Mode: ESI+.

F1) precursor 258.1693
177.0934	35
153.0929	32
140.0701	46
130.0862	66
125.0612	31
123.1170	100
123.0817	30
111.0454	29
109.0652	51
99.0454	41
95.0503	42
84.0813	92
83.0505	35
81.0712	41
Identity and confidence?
Ranked ion formulas (unconfirmed): C13H24NO4+ (score 0.73, explains 33%). The first would be C13H23NO4 as [M+H]+. Under C13H24NO4+: peaks explained: 140.0701 C7H10NO2+, 130.0862 C6H12NO2+, 123.1170 C9H15+, 109.0652 C7H9O+, 84.0813 C5H10N+. RT = 0.9 min

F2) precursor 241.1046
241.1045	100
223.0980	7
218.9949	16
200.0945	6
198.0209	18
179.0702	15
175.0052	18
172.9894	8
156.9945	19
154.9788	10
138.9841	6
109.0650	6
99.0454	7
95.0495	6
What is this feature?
Tentative composition C10H18NaO5+. May be an in-source fragment. RT = 0.9 min

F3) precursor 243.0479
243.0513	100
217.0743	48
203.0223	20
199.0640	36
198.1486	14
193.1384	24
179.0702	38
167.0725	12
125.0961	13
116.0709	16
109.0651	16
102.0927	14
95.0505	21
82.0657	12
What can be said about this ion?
Not annotated. RT = 0.9 min

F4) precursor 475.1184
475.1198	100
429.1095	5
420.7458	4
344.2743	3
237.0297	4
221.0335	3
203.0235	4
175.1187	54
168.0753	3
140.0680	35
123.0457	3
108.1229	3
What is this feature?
Tentative composition C21H24NaO11+. Another ion of the same compound would help confirm this. RT = 0.9 min

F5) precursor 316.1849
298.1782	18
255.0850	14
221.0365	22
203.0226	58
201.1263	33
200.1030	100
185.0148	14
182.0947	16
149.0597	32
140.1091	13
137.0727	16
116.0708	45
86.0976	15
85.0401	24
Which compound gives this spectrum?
Small ions: 116.0708 C5H10NO2+, 85.0401 C3H5N2O+. RT = 0.9 min

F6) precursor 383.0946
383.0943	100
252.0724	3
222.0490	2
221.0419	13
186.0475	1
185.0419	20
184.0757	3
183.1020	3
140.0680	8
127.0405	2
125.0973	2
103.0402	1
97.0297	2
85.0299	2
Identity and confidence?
[M+Na]+ of C15H20O10; probably COc1cc(C(=O)OC2OC(CO)C(O)C(O)C2O)cc(O)c1OC or a near isomer. Estimated probability 0.82. RT = 0.9 min.
Ranked candidates for C15H20O10 [M+Na]+: 0.11 Benzoic acid + 1O, 2MeO, O-Hex, COc1cc(C(=O)OC2OC(CO)C(O)C(O)C2O)cc(OC)c1O; 0.10 Glucosyringic acid, COc1cc(C(=O)O)cc(OC)c1OC1OC(CO)C(O)C(O)C1O; 0.06 COc1cc(C(=O)OC2OC(CO)C(O)C(O)C2O)cc(O)c1OC; 0.73 not listed
Peaks: m/z 383.0943 precursor; m/z 221.0419 C9H10NaO5+; m/z 185.0419 C6H10NaO5+; m/z 183.1020 C10H15O3+

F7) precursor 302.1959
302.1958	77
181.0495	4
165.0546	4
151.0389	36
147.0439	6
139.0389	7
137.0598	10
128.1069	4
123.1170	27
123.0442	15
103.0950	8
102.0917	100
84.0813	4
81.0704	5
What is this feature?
Likely CC1(C)CC(OC(=O)CCC(=O)O)CC(C)(C)N1CCO (C15H27NO5, [M+H]+). Estimated probability 0.71. RT = 0.9 min.
Ranked candidates for C15H27NO5 [M+H]+: 0.71 CC1(C)CC(OC(=O)CCC(=O)O)CC(C)(C)N1CCO; 0.29 not listed
Peaks: m/z 302.1958 precursor; m/z 165.0546 C9H9O3+; m/z 151.0389 C8H7O3+; m/z 147.0439 C9H7O2+; m/z 139.0389 C7H7O3+; m/z 137.0598 C8H9O2+; m/z 123.1170 C9H15+; m/z 123.0442 C7H7O2+; m/z 102.0917 C5H12NO+; m/z 81.0704 C6H9+

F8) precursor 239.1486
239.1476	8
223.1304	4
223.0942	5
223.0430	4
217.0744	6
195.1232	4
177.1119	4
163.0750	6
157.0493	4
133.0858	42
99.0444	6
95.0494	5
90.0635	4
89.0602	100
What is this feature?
Tentatively pentaethylene glycol, OCCOCCOCCOCCOCCO or a related isomer (C10H22O6, [M+H]+). Likely class: Organooxygen compounds. Estimated probability 0.58. RT = 0.9 min.
Ranked candidates for C10H22O6 [M+H]+: 0.43 pentaethylene glycol, OCCOCCOCCOCCOCCO; 0.57 not listed
Peaks: m/z 239.1476 precursor; m/z 177.1119 C8H17O4+; m/z 133.0858 C6H13O3+; m/z 99.0444 C5H7O2+; m/z 95.0494 C6H7O+; m/z 89.0602 C4H9O2+

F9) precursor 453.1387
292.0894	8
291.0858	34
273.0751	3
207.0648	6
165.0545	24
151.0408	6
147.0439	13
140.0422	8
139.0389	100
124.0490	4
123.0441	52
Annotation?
Tentatively Catechin 7-O-glucopyranoside, OCC1OC(Oc2cc(O)c3c(c2)OC(c2ccc(O)c(O)c2)C(O)C3)C(O)C(O)C1O or a related isomer (C21H24O11, [M+H]+). Likely class: Flavonoids. Estimated probability 0.50. RT = 1.0 min.
Ranked candidates for C21H24O11 [M+H]+: 0.50 Catechin 7-O-glucopyranoside, OCC1OC(Oc2cc(O)c3c(c2)OC(c2ccc(O)c(O)c2)C(O)C3)C(O)C(O)C1O; 0.17 Catechin-5-O-glucoside, OCC1OC(Oc2cc(O)cc3c2CC(O)C(c2ccc(O)c(O)c2)O3)C(O)C(O)C1O; 0.07 Catechin 4'-O-glucopyranoside, OCC1OC(Oc2ccc(C3Oc4cc(O)cc(O)c4CC3O)cc2O)C(O)C(O)C1O; 0.05 Catechin 3'-glucoside, OCC1OC(Oc2cc(C3Oc4cc(O)cc(O)c4CC3O)ccc2O)C(O)C(O)C1O; 0.21 not listed
Peaks: m/z 291.0858 C15H15O6+; m/z 207.0648 C11H11O4+; m/z 165.0545 C9H9O3+; m/z 147.0439 C9H7O2+; m/z 139.0389 C7H7O3+; m/z 123.0441 C7H7O2+

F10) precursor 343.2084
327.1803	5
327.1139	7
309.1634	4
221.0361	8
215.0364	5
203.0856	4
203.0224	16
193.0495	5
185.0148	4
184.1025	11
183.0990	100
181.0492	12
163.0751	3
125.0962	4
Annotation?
Tentative composition C16H32NaO6+. Estimated probability 0.85. RT = 1.0 min.
Peaks: m/z 183.0990 C8H16NaO3+

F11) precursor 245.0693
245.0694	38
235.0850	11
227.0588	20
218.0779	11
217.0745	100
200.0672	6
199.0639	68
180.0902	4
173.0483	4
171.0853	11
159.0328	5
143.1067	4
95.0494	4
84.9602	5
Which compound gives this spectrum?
Likely metal adduct ion. Estimated probability 0.85. RT = 1.0 min

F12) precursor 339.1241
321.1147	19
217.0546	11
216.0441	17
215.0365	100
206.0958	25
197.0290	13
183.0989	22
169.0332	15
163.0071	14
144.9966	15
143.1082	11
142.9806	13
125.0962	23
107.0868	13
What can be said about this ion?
Likely iron adduct ion: FeC16H27O4+. A better scan would help confirm this. Estimated probability 0.77. RT = 1.0 min

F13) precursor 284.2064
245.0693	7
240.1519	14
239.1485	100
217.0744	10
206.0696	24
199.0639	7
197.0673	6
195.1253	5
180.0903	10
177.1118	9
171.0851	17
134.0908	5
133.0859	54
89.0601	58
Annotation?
Ion C12H30NO6+, likely [M+NH4]+ of C12H26O6; structure open. A better scan would help confirm this. Estimated probability 0.79. RT = 1.0 min.
Peaks: m/z 239.1485 C10H23O6+; m/z 133.0859 C6H13O3+; m/z 89.0601 C4H9O2+

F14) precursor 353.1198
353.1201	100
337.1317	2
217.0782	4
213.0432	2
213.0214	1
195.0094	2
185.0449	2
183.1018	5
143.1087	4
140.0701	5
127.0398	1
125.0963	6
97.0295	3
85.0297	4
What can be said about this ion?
Unknown. RT = 1.0 min

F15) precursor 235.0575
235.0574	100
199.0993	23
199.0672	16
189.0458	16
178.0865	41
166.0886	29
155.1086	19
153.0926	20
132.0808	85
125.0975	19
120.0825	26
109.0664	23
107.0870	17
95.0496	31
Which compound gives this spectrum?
Small ions: 95.0496 C6H7O+. RT = 1.0 min

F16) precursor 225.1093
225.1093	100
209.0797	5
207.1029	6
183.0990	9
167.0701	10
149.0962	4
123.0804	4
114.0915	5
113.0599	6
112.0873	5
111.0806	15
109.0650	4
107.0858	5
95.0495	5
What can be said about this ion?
Tentative composition C10H18NaO4+. A better scan would help confirm this. Estimated probability 0.83. RT = 1.0 min.
Peaks: m/z 225.1093 precursor; m/z 183.0990 C8H16NaO3+; m/z 113.0599 C6H9O2+; m/z 111.0806 C7H11O+; m/z 109.0650 C7H9O+; m/z 107.0858 C8H11+; m/z 95.0495 C6H7O+

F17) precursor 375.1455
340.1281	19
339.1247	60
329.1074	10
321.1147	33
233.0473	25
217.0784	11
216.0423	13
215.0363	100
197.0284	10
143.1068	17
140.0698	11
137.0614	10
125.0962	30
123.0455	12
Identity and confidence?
Neutral losses: 2 H2O to 339.1247, 3 H2O to 321.1147. Small ions: 143.1068 C8H15O2+. RT = 1.0 min

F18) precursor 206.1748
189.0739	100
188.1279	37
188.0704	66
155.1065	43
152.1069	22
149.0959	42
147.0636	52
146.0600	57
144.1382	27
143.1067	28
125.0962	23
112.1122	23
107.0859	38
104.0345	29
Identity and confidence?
Tentative composition C10H24NO3+. Much of the strong signal is not assigned to this ion. RT = 1.0 min

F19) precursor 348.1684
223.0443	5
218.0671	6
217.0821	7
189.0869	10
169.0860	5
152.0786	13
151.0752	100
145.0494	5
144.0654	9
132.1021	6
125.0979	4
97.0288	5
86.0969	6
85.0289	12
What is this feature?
Small ions: 144.0654 C6H10NO3+, 132.1021 C6H14NO2+, 97.0288 C5H5O2+, 86.0969 C5H12N+, 85.0289 C4H5O2+. RT = 1.0 min

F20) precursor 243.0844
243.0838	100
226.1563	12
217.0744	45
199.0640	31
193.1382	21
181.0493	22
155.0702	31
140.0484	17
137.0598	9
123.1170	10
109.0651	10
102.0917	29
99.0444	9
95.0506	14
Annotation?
Tentative composition C9H16NaO6+. Another ion of the same compound would help confirm this. RT = 1.1 min

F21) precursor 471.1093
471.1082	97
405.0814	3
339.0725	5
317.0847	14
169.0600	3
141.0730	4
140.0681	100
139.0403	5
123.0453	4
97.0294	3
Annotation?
Ion formula C18H24NaO13+; adduct and structure open. Another ion of the same compound would help confirm this. RT = 1.1 min

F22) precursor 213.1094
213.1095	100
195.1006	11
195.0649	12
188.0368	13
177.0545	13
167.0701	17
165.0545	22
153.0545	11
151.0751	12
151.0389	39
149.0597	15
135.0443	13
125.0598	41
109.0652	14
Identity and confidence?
Tentative composition C9H18NaO4+. This spectrum alone may not be enough to confirm it. RT = 1.1 min

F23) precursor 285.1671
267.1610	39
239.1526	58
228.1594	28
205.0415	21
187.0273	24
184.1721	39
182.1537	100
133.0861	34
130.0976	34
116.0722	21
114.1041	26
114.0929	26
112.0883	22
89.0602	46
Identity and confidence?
Small ions: 133.0861 C6H13O3+, 130.0976 C5H12N3O+, 89.0602 C4H9O2+. RT = 1.1 min

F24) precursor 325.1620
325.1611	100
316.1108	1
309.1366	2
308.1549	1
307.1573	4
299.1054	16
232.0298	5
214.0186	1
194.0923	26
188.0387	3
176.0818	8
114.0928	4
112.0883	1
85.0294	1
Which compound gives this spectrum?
Tentative composition C15H26NaO6+. A better scan would help confirm this. Estimated probability 0.73. RT = 1.1 min.
Peaks: m/z 325.1611 precursor; m/z 85.0294 C4H5O2+

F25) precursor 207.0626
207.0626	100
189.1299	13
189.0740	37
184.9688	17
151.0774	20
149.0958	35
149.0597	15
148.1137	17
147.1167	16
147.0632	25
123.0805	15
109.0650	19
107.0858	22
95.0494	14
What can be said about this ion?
Ion formula C9H12NaO4+; adduct and structure open. Another ion of the same compound would help confirm this. RT = 1.1 min

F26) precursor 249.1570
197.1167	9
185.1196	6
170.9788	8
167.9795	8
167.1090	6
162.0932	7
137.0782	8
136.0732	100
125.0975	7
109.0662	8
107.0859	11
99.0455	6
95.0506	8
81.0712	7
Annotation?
Tentative composition C12H22N2NaO2+. Another ion of the same compound would help confirm this. Estimated probability 0.90. RT = 1.2 min.
Peaks: m/z 136.0732 C6H11NNaO+; m/z 107.0859 C8H11+

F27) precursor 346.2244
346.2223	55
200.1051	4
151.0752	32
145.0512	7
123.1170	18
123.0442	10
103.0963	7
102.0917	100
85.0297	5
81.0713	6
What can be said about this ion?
Small ions: 123.1170 C9H15+, 123.0442 C7H7O2+, 102.0917 C5H12NO+. RT = 1.2 min

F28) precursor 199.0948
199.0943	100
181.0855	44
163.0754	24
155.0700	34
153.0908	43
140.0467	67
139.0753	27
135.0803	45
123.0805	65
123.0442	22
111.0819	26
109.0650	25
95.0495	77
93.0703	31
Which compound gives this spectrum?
Neutral losses: H2O to 181.0855. Small ions: 123.0442 C7H7O2+, 109.0650 C7H9O+. RT = 1.2 min

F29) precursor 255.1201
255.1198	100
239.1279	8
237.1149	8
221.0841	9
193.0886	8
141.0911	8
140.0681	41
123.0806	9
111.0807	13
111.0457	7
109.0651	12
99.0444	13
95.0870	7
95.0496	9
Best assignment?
Small ions: 141.0911 C8H13O2+, 111.0807 C7H11O+, 99.0444 C5H7O2+. RT = 1.2 min

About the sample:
Listed for the study as a whole: Homo sapiens, environmental samples
MS platform: Orbitrap (Q-Exactive)
Preparation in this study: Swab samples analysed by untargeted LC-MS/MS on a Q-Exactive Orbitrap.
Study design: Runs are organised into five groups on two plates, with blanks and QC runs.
Material: swab
